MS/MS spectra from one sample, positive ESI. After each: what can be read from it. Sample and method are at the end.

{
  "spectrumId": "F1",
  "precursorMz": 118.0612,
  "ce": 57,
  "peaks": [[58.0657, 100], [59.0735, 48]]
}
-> C3H8N3O2+; most likely C3H7N3O2 as [M+H]+. No structure assigned. The spectrum may be mixed. Observed at 144 s.

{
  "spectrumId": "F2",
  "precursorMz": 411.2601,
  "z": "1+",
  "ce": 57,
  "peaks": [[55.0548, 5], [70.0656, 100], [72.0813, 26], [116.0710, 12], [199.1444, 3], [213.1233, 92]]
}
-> [M+H]+ of C20H34N4O5; probably CC(C)C(N)C(=O)NC(C(=O)N1CCCC1C(=O)N1CCCC1C(=O)O)C(C)C or a near isomer. Observed at 149 s.
Annotated peaks: 55.0548 C4H7+; 70.0656 C4H8N+; 72.0813 C4H10N+; 116.0710 C5H10NO2+; 213.1233 C10H17N2O3+
Ranked candidates for C20H34N4O5 [M+H]+: CC(C)C(N)C(=O)NC(C(=O)N1CCCC1C(=O)N1CCCC1C(=O)O)C(C)C (0.75); none of these (0.25)

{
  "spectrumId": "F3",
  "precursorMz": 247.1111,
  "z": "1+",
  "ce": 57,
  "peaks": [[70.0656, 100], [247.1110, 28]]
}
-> [M+H]+ of C10H18N2O3S; probably Methionylproline, CSCCC(N)C(=O)N1CCCC1C(=O)O or a near isomer. Observed at 148 s.
Annotated peaks: 70.0656 C4H8N+; 247.1110 C10H19N2O3S+ (precursor)
Ranked candidates for C10H18N2O3S [M+H]+: Methionylproline, CSCCC(N)C(=O)N1CCCC1C(=O)O (0.72); Prolyl-Methionine, CSCCC(NC(=O)C1CCCN1)C(=O)O (0.04); none of these (0.24)

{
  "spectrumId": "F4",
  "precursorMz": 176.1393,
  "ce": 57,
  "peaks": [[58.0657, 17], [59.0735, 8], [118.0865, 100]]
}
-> Best ion formula, uncertain: C7H18N3O2+. Observed at 144 s.
Annotated peaks: 58.0657 C3H8N+; 118.0865 C5H12NO2+

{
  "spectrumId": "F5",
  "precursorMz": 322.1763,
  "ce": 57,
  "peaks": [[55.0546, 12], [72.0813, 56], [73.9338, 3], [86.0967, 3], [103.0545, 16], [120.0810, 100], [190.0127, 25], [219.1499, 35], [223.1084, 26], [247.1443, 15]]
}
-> [M+H]+ of C16H23N3O4; probably Val-Phe-Gly, CC(C)C(N)C(=O)NC(Cc1ccccc1)C(=O)NCC(=O)O or a near isomer. The spectrum may be mixed. Observed at 143 s.
Annotated peaks: 55.0546 C4H7+; 72.0813 C4H10N+; 103.0545 C8H7+; 120.0810 C8H10N+; 219.1499 C13H19N2O+; 223.1084 C11H15N2O3+; 247.1443 C14H19N2O2+
Ranked candidates for C16H23N3O4 [M+H]+: Val-Phe-Gly, CC(C)C(N)C(=O)NC(Cc1ccccc1)C(=O)NCC(=O)O (0.72); none of these (0.28)

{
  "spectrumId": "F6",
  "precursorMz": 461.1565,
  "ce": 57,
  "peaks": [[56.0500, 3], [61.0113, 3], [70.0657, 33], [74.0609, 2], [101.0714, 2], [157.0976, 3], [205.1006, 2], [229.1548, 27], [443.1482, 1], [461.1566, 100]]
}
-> By mass alone: 157.0976 C7H13N2O2+, 101.0714 C4H9N2O+, 70.0657 C4H8N+, 56.0500 C3H6N+. Formula candidates: C23H29N2O4S2+ (85% of fragment height); C23H21N6O5+ (80% of fragment height). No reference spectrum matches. Observed at 138 s.

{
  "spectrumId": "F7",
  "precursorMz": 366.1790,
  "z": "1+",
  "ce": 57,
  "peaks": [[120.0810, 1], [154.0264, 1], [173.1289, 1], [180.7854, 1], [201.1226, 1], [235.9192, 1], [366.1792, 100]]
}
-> [M+K]+ of C16H29N3O4; a weak lead is Leu-Val-Pro, CC(C)CC(N)C(=O)NC(C(=O)N1CCCC1C(=O)O)C(C)C or something close to it. This ion alone may not settle the call. Observed at 137 s.
Annotated peaks: 120.0810 C8H10N+; 154.0264 C5H9KNO2+; 173.1289 C8H17N2O2+; 366.1792 C16H29KN3O4+ (precursor)

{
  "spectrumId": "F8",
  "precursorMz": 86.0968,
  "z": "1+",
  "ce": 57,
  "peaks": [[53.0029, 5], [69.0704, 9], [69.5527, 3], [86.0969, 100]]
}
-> Composition C5H12N+; not identified further. Observed at 139 s.
Annotated peaks: 69.0704 C5H9+; 86.0969 C5H12N+ (precursor)

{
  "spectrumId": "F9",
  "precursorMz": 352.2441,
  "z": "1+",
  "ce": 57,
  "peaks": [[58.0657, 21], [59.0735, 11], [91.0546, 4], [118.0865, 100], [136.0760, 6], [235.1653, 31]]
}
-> By mass alone: 136.0760 C8H10NO+, 118.0865 C5H12NO2+, 58.0657 C3H8N+. Formula candidates: C15H34N3O6+ (85% of fragment height). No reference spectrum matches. Observed at 144 s.

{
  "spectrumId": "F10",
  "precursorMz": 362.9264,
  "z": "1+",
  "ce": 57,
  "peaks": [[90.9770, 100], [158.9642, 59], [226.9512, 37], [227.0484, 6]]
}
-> Reads as inorganic or metal-containing ion. Observed at 151 s.

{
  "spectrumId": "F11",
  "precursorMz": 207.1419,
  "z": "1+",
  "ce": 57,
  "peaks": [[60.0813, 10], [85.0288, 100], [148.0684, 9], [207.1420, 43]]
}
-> Formula candidates: C10H23O2S+ (50% of fragment height). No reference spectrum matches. Observed at 143 s.

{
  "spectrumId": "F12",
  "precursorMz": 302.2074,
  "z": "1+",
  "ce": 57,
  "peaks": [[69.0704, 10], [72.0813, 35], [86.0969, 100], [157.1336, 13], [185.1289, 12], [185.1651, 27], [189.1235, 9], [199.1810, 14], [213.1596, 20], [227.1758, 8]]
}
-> [M+H]+ of C14H27N3O4; a weak lead is Ile-Val-Ala, CCC(C)C(N)C(=O)NC(C(=O)NC(C)C(=O)O)C(C)C or something close to it. Observed at 142 s.
Annotated peaks: 69.0704 C5H9+; 72.0813 C4H10N+; 86.0969 C5H12N+; 157.1336 C8H17N2O+; 185.1289 C9H17N2O2+; 185.1651 C10H21N2O+; 189.1235 C8H17N2O3+; 199.1810 C11H23N2O+; 213.1596 C11H21N2O2+; 227.1758 C12H23N2O2+
Ranked candidates for C14H27N3O4 [M+H]+: Ile-Val-Ala, CCC(C)C(N)C(=O)NC(C(=O)NC(C)C(=O)O)C(C)C (0.24); Val-Ile-Ala, CCC(C)C(NC(=O)C(N)C(C)C)C(=O)NC(C)C(=O)O (0.04); Leu-Val-Ala, CC(C)CC(N)C(=O)NC(C(=O)NC(C)C(=O)O)C(C)C (0.03); none of these (0.69)

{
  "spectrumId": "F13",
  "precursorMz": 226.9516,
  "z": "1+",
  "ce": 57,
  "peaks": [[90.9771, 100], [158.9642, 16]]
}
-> Reads as salt cluster ion (C3H3O6Na4+). Observed at 150 s.

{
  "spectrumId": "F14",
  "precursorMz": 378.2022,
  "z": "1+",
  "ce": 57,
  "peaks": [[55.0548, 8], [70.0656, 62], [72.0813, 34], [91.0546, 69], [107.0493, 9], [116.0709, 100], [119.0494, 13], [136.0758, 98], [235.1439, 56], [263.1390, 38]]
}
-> [M+H]+ of C19H27N3O5; a weak lead is Tyr-Val-Pro, CC(C)C(NC(=O)C(N)Cc1ccc(O)cc1)C(=O)N1CCCC1C(=O)O or something close to it. Observed at 149 s.
Annotated peaks: 55.0548 C4H7+; 70.0656 C4H8N+; 72.0813 C4H10N+; 91.0546 C7H7+; 107.0493 C7H7O+; 116.0709 C5H10NO2+; 119.0494 C8H7O+; 136.0758 C8H10NO+; 235.1439 C13H19N2O2+; 263.1390 C14H19N2O3+
Ranked candidates for C19H27N3O5 [M+H]+: Val-Tyr-Pro, CC(C)C(N)C(=O)NC(Cc1ccc(O)cc1)C(=O)N1CCCC1C(=O)O (0.27); Tyr-Val-Pro, CC(C)C(NC(=O)C(N)Cc1ccc(O)cc1)C(=O)N1CCCC1C(=O)O (0.20); none of these (0.53)

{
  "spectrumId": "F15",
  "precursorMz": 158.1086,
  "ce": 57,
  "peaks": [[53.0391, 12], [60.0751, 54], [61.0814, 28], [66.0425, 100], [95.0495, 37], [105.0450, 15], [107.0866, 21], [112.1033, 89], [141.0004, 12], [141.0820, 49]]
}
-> Mass differences fit NH3 to 141.0820, CH2O2 to 112.1033. No formula scored well. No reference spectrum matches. Observed at 146 s.

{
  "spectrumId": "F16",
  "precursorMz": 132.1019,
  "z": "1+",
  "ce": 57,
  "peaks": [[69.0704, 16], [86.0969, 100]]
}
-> C6H14NO2+; most likely C6H13NO2 as [M+H]+. No structure assigned. Observed at 142 s.
Annotated peaks: 69.0704 C5H9+; 86.0969 C5H12N+
Ranked candidates for C6H13NO2 [M+H]+: Isoleucine, CCC(C)C(N)C(=O)O (0.36); Leucine, CC(C)CC(N)C(=O)O (0.10); 2-hydroxy-3-methylpentanamide, CCC(C)C(O)C(N)=O (0.05); none of these (0.49)

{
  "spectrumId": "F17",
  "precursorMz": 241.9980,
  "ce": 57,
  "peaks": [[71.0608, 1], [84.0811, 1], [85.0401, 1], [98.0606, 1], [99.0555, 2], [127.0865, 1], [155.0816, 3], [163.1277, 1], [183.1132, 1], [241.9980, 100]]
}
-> No formula scored well. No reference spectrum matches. Observed at 138 s.

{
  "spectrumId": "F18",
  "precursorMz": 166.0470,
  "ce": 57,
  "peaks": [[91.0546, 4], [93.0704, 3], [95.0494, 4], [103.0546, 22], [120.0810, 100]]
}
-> By mass alone: 103.0546 C8H7+. No formula scored well. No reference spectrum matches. The spectrum may be mixed. Observed at 138 s.

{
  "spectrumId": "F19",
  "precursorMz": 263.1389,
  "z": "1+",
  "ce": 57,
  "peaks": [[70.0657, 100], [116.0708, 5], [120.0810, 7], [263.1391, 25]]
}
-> [M+H]+ of C14H18N2O3; a weak lead is Prolylyphenylalanine, O=C(O)C(Cc1ccccc1)NC(=O)C1CCCN1 or something close to it. Observed at 139 s.
Annotated peaks: 70.0657 C4H8N+; 116.0708 C5H10NO2+; 120.0810 C8H10N+; 263.1391 C14H19N2O3+ (precursor)
Ranked candidates for C14H18N2O3 [M+H]+: Prolylyphenylalanine, O=C(O)C(Cc1ccccc1)NC(=O)C1CCCN1 (0.58); none of these (0.42)

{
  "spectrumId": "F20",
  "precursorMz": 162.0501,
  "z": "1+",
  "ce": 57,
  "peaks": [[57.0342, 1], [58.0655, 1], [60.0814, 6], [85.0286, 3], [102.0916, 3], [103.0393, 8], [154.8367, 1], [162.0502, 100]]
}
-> No formula scored well. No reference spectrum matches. Observed at 151 s.

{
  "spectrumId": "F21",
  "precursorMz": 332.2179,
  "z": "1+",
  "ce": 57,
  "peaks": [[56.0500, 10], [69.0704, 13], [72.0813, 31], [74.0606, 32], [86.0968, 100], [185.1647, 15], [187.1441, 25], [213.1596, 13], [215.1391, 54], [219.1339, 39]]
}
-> [M+H]+ of C15H29N3O5; a weak lead is Ile-Thr-Val, CCC(C)C(N)C(=O)NC(C(=O)NC(C(=O)O)C(C)C)C(C)O or something close to it. Observed at 148 s.
Annotated peaks: 56.0500 C3H6N+; 69.0704 C5H9+; 72.0813 C4H10N+; 74.0606 C3H8NO+; 86.0968 C5H12N+; 185.1647 C10H21N2O+; 187.1441 C9H19N2O2+; 213.1596 C11H21N2O2+; 215.1391 C10H19N2O3+; 219.1339 C9H19N2O4+
Ranked candidates for C15H29N3O5 [M+H]+: Ile-Thr-Val, CCC(C)C(N)C(=O)NC(C(=O)NC(C(=O)O)C(C)C)C(C)O (0.41); Leu-Thr-Val, CC(C)CC(N)C(=O)NC(C(=O)NC(C(=O)O)C(C)C)C(C)O (0.07); none of these (0.52)

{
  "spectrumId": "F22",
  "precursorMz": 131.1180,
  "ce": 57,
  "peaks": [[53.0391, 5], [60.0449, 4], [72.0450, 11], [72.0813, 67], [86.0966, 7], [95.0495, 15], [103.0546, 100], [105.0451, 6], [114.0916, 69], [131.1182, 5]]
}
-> Likely N-acetylputrescine, CC(=O)NCCCCN (C6H14N2O, [M+H]+). Class: Carboximidic acids and derivatives. Observed at 139 s.
Annotated peaks: 53.0391 C4H5+; 60.0449 C2H6NO+; 72.0450 C3H6NO+; 72.0813 C4H10N+ from *CCCCN; 86.0966 C5H12N+; 114.0916 C6H12NO+; 131.1182 C6H15N2O+ (precursor)
Ranked candidates for C6H14N2O [M+H]+: N-acetylputrescine, CC(=O)NCCCCN (0.80); none of these (0.20)

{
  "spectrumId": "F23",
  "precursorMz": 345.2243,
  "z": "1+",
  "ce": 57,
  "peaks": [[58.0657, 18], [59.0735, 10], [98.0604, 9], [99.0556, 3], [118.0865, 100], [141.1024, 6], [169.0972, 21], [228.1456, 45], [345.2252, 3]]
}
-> Formula candidates: C14H29N6O4+ (100% of fragment height). If right, neutral C14H28N6O4, [M+H]+. If C14H29N6O4+: peaks explained: 228.1456 C9H18N5O2+, 169.0972 C8H13N2O2+, 141.1024 C7H13N2O+, 118.0865 C5H12NO2+, 98.0604 C5H8NO+, 58.0657 C3H8N+. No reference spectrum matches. Observed at 144 s.

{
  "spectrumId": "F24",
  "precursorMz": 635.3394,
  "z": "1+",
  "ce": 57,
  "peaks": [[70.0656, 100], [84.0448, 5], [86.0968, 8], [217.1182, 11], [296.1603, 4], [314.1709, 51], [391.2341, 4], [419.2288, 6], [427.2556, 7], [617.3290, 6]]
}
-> C30H47N6O9+; most likely C30H46N6O9 as [M+H]+. No structure assigned. Observed at 146 s.
Annotated peaks: 70.0656 C4H8N+; 84.0448 C4H6NO+; 86.0968 C5H12N+; 217.1182 C9H17N2O4+; 296.1603 C14H22N3O4+; 427.2556 C20H35N4O6+
Ranked candidates for C30H46N6O9 [M+H]+: CC(C)CC(NC(=O)C1CCCN1C(=O)C1CCC(=O)N1)C(=O)N1CCCC1C(=O)N1CCCC1C(=O)NC(C(=O)O)C(C)O (in silico) (0.12); none of these (0.88)

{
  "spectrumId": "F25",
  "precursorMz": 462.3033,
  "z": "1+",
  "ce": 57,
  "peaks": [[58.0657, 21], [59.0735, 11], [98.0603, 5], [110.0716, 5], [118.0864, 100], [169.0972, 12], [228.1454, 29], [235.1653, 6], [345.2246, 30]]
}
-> By mass alone: 169.0972 C8H13N2O2+, 118.0864 C5H12NO2+, 110.0716 C5H8N3+, 58.0657 C3H8N+. No formula scored well. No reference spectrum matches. Observed at 145 s.

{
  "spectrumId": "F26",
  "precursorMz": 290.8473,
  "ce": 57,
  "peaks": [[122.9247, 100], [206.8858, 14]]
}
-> Reads as inorganic or metal-containing ion. Observed at 140 s.

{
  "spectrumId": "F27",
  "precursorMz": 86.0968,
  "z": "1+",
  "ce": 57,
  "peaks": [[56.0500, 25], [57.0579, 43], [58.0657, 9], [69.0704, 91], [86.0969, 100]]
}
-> C5H12N+; most likely C5H11N as [M+H]+. No structure assigned. Observed at 143 s.
Annotated peaks: 56.0500 C3H6N+; 58.0657 C3H8N+; 69.0704 C5H9+; 86.0969 C5H12N+ (precursor)

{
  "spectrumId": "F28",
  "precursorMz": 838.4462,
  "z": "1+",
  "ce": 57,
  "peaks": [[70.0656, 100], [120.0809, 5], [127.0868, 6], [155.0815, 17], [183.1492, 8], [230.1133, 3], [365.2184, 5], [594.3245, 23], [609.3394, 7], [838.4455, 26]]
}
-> [M+H]+ of C41H59N9O10; a weak lead is CCC(C)C(NC(=O)C1CCCN1C(=O)CNC(=O)C1CCCN1C(=O)C(Cc1ccccc1)NC(=O)C1CCCN1)C(=O)N1CCCC1C(=O)NC(CC(N)=O)C(=O)O or something close to it. Observed at 146 s.
Annotated peaks: 70.0656 C4H8N+; 120.0809 C8H10N+; 127.0868 C6H11N2O+; 155.0815 C7H11N2O2+; 183.1492 C10H19N2O+; 838.4455 C41H60N9O10+ (precursor)
Ranked candidates for C41H59N9O10 [M+H]+: CCC(C)C(NC(=O)C1CCCN1C(=O)CNC(=O)C1CCCN1C(=O)C(Cc1ccccc1)NC(=O)C1CCCN1)C(=O)N1CCCC1C(=O)NC(CC(N)=O)C(=O)O (0.42); CC(C)CC(NC(=O)C1CCCN1C(=O)CNC(=O)C1CCCN1C(=O)C(Cc1ccccc1)NC(=O)C1CCCN1)C(=O)N1CCCC1C(=O)NC(CC(N)=O)C(=O)O (in silico) (0.03); none of these (0.55)

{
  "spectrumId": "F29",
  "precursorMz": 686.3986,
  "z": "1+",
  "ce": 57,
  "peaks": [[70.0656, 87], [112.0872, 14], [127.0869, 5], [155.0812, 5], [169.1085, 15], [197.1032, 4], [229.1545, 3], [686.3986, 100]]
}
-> [M+H]+ of C33H51N9O7; a weak lead is CCC(C)C(NC(=O)C1CCCN1C(=O)C(Cc1ccccc1)NC(=O)C1CCCN1C(=O)CNC(=O)C(N)CCCNC(=N)N)C(=O)O or something close to it. Class: Polypeptides. Observed at 149 s.
Annotated peaks: 70.0656 C4H8N+; 112.0872 C5H10N3+; 127.0869 C6H11N2O+; 155.0812 C7H11N2O2+; 169.1085 C7H13N4O+; 686.3986 C33H52N9O7+ (precursor)
Ranked candidates for C33H51N9O7 [M+H]+: CCC(C)C(NC(=O)C1CCCN1C(=O)C(Cc1ccccc1)NC(=O)C1CCCN1C(=O)CNC(=O)C(N)CCCNC(=N)N)C(=O)O (0.59); none of these (0.41)

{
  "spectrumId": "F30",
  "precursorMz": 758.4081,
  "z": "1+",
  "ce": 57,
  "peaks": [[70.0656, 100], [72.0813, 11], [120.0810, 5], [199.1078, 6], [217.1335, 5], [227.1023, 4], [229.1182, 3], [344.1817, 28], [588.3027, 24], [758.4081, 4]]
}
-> C37H56N7O10+; most likely C37H55N7O10 as [M+H]+. No structure assigned. A better scan would help confirm this. Observed at 147 s.
Annotated peaks: 70.0656 C4H8N+; 72.0813 C4H10N+; 120.0810 C8H10N+; 199.1078 C9H15N2O3+; 217.1335 C13H17N2O+; 344.1817 C15H26N3O6+; 588.3027 C29H42N5O8+; 758.4081 C37H56N7O10+ (precursor)
Ranked candidates for C37H55N7O10 [M+H]+: CC(NC(=O)C(N)C(C)C)C(=O)N1CCCC1C(=O)NC(Cc1ccccc1)C(=O)N1CCCC1C(=O)NC(CCC(=O)O)C(=O)NC(C(=O)O)C(C)C (in silico) (0.17); none of these (0.83)

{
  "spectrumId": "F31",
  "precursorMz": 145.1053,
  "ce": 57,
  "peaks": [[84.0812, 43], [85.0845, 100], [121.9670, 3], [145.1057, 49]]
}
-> Composition C7H14NO2+; not identified further. What was isolated is the M+1 isotope of that ion. Observed at 149 s.

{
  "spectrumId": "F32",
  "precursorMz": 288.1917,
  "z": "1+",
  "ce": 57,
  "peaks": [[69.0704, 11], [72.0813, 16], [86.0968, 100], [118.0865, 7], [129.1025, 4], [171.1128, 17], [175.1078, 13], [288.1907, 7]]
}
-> [M+H]+ of C13H25N3O4; a weak lead is Ile-Gly-Val, CCC(C)C(N)C(=O)NCC(=O)NC(C(=O)O)C(C)C or something close to it. Observed at 146 s.
Annotated peaks: 69.0704 C5H9+; 72.0813 C4H10N+; 86.0968 C5H12N+; 118.0865 C5H12NO2+; 171.1128 C8H15N2O2+; 175.1078 C7H15N2O3+; 288.1907 C13H26N3O4+ (precursor)
Ranked candidates for C13H25N3O4 [M+H]+: Ile-Gly-Val, CCC(C)C(N)C(=O)NCC(=O)NC(C(=O)O)C(C)C (0.57); Leu-Gly-Val, CC(C)CC(N)C(=O)NCC(=O)NC(C(=O)O)C(C)C (0.06); none of these (0.37)

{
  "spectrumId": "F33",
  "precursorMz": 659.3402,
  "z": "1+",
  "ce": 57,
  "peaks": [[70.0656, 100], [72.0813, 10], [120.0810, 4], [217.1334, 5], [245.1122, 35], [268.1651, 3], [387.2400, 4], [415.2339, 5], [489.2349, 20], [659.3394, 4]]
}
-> [M+H]+ of C32H46N6O9; probably CC(NC(=O)C(N)C(C)C)C(=O)N1CCCC1C(=O)NC(Cc1ccccc1)C(=O)N1CCCC1C(=O)NC(CCC(=O)O)C(=O)O or a near isomer. Observed at 150 s.
Annotated peaks: 70.0656 C4H8N+; 72.0813 C4H10N+; 120.0810 C8H10N+; 217.1334 C13H17N2O+; 245.1122 C8H15N5O4+•; 489.2349 C24H33N4O7+; 659.3394 C32H47N6O9+ (precursor)
Ranked candidates for C32H46N6O9 [M+H]+: CC(NC(=O)C(N)C(C)C)C(=O)N1CCCC1C(=O)NC(Cc1ccccc1)C(=O)N1CCCC1C(=O)NC(CCC(=O)O)C(=O)O (0.73); none of these (0.27)

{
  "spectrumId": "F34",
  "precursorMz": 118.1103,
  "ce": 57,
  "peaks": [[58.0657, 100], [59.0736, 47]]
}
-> Reads as multiply charged ion. This ion alone may not settle the call. The spectrum may be mixed. Observed at 144 s.

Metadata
Mass spectrometer: Thermo Q Exactive HF hybrid Orbitrap
Run type: medium control
Material: bacterial growth medium
Dose: 20 µM
Medium: Brain Heart Infusion
Treatment: Ozagrelhydrochloride
This injection: sample source: bacterial growth media
Project: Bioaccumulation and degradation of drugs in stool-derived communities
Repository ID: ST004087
